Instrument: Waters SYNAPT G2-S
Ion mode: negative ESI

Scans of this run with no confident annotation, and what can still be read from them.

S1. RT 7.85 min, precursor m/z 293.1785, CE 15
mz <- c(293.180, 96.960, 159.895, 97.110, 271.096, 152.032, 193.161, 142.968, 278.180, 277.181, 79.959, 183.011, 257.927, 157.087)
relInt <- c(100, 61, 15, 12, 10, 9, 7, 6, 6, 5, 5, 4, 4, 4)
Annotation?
Tentatively Myristyl sulfate, CCCCCCCCCCCCCCOS(=O)(=O)O or a related isomer (C14H30O4S, [M-H]-). Class: Organic sulfuric acids and derivatives. Confidence 0.61.
Peak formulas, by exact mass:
- 96.960 HO4S-
- 157.087 C8H13O3-
- 193.161 C13H21O-
- 293.180 C14H29O4S- (precursor)
Possible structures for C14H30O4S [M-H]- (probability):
- sodium-tetradecyl-sulfate, CCCCC(CC)CCC(CC(C)C)OS(=O)(=O)O: 30%
- Myristyl sulfate, CCCCCCCCCCCCCCOS(=O)(=O)O: 11%
- 7-methyltridecyl hydrogen sulfate, CCCCCCC(C)CCCCCCOS(=O)(=O)O: 4%
- something else: 55%

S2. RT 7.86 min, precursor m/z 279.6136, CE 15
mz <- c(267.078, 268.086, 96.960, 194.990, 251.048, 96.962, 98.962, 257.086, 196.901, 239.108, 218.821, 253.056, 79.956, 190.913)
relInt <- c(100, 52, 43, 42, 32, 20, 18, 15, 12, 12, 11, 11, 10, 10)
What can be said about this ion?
Reads as multiply charged ion. Another ion of the same compound would help confirm this. Confidence 0.90.

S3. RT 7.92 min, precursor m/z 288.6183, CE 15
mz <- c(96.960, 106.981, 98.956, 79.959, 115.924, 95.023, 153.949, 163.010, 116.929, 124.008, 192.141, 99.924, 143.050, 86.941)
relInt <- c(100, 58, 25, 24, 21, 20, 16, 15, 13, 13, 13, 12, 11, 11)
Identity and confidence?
Reads as multiply charged ion. Another ion of the same compound would help confirm this. Confidence 0.90.

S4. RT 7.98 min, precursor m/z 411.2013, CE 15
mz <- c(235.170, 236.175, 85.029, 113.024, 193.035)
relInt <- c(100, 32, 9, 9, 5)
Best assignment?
Best ion formula, uncertain: C21H31O8-. This scan alone may not settle the call. Confidence 0.79.
Peak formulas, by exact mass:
- 85.029 C4H5O2-
- 113.024 C5H5O3-
- 193.035 C6H9O7-
- 235.170 C15H23O2-

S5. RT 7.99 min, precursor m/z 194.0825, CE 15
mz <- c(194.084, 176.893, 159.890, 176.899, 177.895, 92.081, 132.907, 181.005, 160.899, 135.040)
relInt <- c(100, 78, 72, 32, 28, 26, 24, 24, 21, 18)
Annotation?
Ion formula C10H12NO3-; adduct and structure open. This scan alone may not settle the call. Much of the strong signal is not assigned to this ion.

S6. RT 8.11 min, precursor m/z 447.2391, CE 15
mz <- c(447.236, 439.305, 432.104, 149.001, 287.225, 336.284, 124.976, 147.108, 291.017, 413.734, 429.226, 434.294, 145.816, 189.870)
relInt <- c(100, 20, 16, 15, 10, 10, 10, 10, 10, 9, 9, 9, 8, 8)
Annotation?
Best ion formula, uncertain: C25H35O7-. This scan alone may not settle the call.

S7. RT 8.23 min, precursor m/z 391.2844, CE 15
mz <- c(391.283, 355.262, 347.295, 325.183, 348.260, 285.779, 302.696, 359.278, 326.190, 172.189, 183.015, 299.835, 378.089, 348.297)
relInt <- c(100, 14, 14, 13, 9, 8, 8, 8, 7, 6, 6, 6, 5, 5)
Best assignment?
Best ion formula, uncertain: C24H39O4-.

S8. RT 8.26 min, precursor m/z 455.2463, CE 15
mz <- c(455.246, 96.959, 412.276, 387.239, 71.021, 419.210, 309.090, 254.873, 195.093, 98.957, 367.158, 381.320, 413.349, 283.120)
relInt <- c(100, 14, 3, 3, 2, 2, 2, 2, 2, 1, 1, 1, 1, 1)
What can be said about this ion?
Best ion formula, uncertain: C24H39O6S-.

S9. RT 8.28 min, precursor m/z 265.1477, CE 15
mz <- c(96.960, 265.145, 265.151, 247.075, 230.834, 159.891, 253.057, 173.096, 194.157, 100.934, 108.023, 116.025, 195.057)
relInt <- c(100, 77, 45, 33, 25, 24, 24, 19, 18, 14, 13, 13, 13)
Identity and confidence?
Best ion formula, uncertain: C12H25O4S-.

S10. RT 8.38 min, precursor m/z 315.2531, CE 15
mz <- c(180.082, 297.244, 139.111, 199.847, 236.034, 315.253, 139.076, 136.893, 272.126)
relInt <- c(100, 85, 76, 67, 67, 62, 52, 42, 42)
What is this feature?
Ion formula C18H35O4-; adduct and structure open. This scan alone may not settle the call. Much of the strong signal is not assigned to this ion.

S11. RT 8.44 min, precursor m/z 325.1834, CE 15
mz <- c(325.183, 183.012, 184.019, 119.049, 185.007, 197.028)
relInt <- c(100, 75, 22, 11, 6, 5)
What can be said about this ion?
Reads as iron adduct ion (FeC12H33N2O4-). Confidence 0.54.

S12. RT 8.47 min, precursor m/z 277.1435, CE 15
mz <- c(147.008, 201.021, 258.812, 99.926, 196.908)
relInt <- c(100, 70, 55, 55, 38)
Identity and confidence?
Best ion formula, uncertain: C16H21O4-. Much of the strong signal is not assigned to this ion.

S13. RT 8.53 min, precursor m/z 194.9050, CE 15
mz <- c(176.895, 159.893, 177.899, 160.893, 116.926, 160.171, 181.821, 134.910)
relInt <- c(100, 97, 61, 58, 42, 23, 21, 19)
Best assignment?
Reads as inorganic or metal-containing ion. Confidence 0.80.

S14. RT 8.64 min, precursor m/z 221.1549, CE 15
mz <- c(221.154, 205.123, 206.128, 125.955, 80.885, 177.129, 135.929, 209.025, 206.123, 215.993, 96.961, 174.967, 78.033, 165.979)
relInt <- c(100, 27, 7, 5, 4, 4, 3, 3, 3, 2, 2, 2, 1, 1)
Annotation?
Ion C14H21O2-, likely [M-H]- of C14H22O2; structure open. Confidence 0.84.
Peak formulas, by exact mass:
- 177.129 C12H17O- (C2H4O lost)
- 205.123 C13H17O2- (CH4 lost)
- 221.154 C14H21O2- (precursor)
Possible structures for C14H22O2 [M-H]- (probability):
- 2,5-Di-tert-butylhydroquinone, CC(C)(C)c1cc(O)c(C(C)(C)C)cc1O: 39%
- 2,6-Di-tert-butylhydroquinone, CC(C)(C)c1cc(O)cc(C(C)(C)C)c1O: 19%
- 2,4-ditert-butyl-6-hydroxycyclohexa-2,5-dien-1-one, CC(C)(C)C1=CC(C(C)(C)C)C=C(O)C1=O: 3%
- something else: 39%

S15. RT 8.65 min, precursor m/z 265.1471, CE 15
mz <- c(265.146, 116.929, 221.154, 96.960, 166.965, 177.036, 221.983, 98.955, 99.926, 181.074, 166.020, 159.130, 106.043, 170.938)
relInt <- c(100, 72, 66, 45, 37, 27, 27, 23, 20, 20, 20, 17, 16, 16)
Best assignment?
Best ion formula, uncertain: C12H25O4S-. This scan alone may not settle the call. Much of the strong signal is not assigned to this ion.

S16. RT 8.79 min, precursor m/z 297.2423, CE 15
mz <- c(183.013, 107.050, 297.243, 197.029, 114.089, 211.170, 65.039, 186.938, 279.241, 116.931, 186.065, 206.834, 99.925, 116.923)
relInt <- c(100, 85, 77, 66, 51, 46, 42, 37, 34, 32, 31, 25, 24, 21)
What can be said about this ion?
Best ion formula, uncertain: C18H33O3-. This scan alone may not settle the call. Much of the strong signal is not assigned to this ion.

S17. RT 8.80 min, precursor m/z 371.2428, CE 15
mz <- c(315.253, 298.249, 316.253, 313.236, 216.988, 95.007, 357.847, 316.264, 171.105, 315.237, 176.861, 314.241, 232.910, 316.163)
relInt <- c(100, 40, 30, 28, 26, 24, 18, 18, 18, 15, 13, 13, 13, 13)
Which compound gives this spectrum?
Ion formula C20H35O6-; adduct and structure open. This scan alone may not settle the call. Much of the strong signal is not assigned to this ion.

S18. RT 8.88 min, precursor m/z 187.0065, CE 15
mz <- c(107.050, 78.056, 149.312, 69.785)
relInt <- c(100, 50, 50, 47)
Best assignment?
Ion formula C7H7O4S-; adduct and structure open. This scan alone may not settle the call. Much of the strong signal is not assigned to this ion. The spectrum may be mixed.

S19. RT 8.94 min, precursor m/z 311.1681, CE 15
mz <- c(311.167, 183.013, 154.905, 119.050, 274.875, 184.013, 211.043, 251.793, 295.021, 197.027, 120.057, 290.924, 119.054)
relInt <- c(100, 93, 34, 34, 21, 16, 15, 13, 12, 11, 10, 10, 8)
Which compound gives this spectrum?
Ion C17H27O3S-, likely [M-H]- of C17H28O3S; structure open. Class: Benzene and substituted derivatives. Confidence 0.88. The spectrum may be mixed.
Peak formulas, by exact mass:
- 119.050 C8H7O-
- 119.054 C5H11OS-
- 183.013 C8H7O3S-
- 197.027 C9H9O3S-
- 211.043 C10H11O3S-
- 311.167 C17H27O3S- (precursor)
Possible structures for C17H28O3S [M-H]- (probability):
- C11-LAS, CCCCCCC(CCCC)c1ccc(S(=O)(=O)O)cc1: 14%
- 4-undecan-6-ylbenzenesulfonic acid, CCCCCC(CCCCC)c1ccc(S(=O)(=O)O)cc1: 6%
- 4-undecan-3-ylbenzenesulfonic acid, CCCCCCCCC(CC)c1ccc(S(=O)(=O)O)cc1: 6%
- 4-undecan-4-ylbenzenesulfonic acid, CCCCCCCC(CCC)c1ccc(S(=O)(=O)O)cc1 (in silico): 3%
- something else: 71%

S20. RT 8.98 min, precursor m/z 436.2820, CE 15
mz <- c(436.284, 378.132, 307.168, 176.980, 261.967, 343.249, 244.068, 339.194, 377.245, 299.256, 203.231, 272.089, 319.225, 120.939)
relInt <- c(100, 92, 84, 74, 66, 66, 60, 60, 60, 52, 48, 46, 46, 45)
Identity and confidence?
Ion formula C21H43NO6P-; adduct and structure open. This scan alone may not settle the call. Much of the strong signal is not assigned to this ion.

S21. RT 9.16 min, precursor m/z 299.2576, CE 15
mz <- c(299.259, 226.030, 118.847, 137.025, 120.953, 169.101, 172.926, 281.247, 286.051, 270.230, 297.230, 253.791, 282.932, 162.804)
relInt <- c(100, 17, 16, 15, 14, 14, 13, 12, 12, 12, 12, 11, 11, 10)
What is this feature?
Best ion formula, uncertain: C18H35O3-. This scan alone may not settle the call.

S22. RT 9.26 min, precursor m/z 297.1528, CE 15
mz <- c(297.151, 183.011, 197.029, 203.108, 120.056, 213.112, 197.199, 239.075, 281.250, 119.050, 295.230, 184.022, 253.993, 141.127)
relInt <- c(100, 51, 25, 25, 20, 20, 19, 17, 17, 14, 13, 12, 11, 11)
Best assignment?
Ion formula C16H25O3S-; adduct and structure open. This scan alone may not settle the call. The spectrum may be mixed.

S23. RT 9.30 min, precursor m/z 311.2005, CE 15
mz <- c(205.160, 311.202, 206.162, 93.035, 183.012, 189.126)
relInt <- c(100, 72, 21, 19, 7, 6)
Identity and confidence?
Best ion formula, uncertain: C21H27O2-. This scan alone may not settle the call. Confidence 0.80.
Peak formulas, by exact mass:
- 93.035 C6H5O-
- 205.160 C14H21O-
- 311.202 C21H27O2- (precursor)

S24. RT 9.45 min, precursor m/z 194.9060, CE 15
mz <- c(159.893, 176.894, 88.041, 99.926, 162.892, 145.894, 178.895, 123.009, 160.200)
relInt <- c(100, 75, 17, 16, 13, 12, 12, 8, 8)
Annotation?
Reads as inorganic or metal-containing ion. Confidence 0.80. The spectrum may be mixed.

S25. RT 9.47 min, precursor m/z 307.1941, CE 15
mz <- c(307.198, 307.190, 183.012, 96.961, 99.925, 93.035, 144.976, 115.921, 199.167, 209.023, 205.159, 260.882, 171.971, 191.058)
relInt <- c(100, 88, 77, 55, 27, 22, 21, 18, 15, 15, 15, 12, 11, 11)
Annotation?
Best ion formula, uncertain: C18H27O4-. This scan alone may not settle the call. Much of the strong signal is not assigned to this ion. The spectrum may be mixed.

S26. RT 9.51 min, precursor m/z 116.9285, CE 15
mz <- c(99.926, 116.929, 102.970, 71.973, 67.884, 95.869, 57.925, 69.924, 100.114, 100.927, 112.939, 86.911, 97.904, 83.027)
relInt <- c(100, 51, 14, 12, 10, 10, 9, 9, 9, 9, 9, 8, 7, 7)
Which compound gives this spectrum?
Not annotated.

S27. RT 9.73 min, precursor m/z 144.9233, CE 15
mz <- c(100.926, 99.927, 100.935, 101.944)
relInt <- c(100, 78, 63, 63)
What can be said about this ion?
Reads as inorganic or metal-containing ion. This scan alone may not settle the call. Confidence 0.77. The spectrum may be mixed.

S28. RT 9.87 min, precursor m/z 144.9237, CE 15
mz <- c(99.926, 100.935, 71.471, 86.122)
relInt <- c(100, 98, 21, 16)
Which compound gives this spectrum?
Reads as inorganic or metal-containing ion. This scan alone may not settle the call. Confidence 0.78.

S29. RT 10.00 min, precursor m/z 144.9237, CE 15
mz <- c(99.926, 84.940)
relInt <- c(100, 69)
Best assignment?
Reads as inorganic or metal-containing ion. This scan alone may not settle the call. Confidence 0.78.
